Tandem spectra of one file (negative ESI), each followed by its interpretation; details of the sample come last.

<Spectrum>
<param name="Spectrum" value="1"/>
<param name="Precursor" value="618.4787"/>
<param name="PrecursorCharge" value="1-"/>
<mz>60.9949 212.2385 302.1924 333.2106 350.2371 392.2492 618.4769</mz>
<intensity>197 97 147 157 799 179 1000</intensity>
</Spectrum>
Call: C34H68NO6S-; most likely C34H69NO6S as [M-H]-. No structure assigned. Likely class: Fatty Acyls. Observed at 8.2 min.
Peak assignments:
618.4769 = precursor
392.2492 = C19H38NO5S-
350.2371 = C17H36NO4S-
333.2106 = C17H33O4S-
212.2385 = C14H30N-
Candidates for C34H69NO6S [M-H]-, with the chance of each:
Sulfobacin A, CC(C)CCCCCCCCCCCC(O)CC(=O)NC(CS(=O)(=O)O)C(O)CCCCCCCCCCCC(C)C: 46%
not listed: 54%

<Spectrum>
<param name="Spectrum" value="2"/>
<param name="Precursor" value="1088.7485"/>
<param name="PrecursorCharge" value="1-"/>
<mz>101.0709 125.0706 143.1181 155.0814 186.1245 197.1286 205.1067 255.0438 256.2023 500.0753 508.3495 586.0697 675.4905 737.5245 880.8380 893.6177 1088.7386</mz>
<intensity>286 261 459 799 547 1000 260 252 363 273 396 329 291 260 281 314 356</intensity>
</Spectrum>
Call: Best ion formula, uncertain: C55H98N11O11-. This scan alone may not settle the call. Observed at 8.2 min.
Peak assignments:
1088.7386 = precursor
893.6177 = C50H81N6O8-
256.2023 = C9H22N9-
Candidates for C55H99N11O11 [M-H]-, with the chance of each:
CCC1NC(=O)CN(C)C(=O)C(C(C)C)N(C)C(=O)C(CC(C)C)N(C)C(=O)C(CC(C)C)N(C)C(=O)C(C)NC(=O)C(C)NC(=O)C(CC(C)C)N(C)C(=O)C(C(C)C)NC(=O)C(CC(C)C)N(C)C(=O)CN(C)C1=O: 10%
not listed: 90%

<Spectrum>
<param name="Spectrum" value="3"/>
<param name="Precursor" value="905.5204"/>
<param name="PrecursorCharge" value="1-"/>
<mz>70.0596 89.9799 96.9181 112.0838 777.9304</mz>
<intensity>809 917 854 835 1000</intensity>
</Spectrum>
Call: Best ion formula, uncertain: C49H78O13P-. This scan alone may not settle the call. Much of the strong signal is not assigned to this ion. Observed at 8.1 min.

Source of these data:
Species: Mus musculus
Instrument: Thermo Q Exactive HF-X Orbitrap
Study design: Mice carrying the p53 K316P mutation, which shifts p53 toward the cytoplasm, show higher liver lipid levels. Liver lipidomics compared four wild type and four K316P mutant mice to probe the mechanism.
Genotype: wild type
Material: liver
Strain: C57BL/6J
Method: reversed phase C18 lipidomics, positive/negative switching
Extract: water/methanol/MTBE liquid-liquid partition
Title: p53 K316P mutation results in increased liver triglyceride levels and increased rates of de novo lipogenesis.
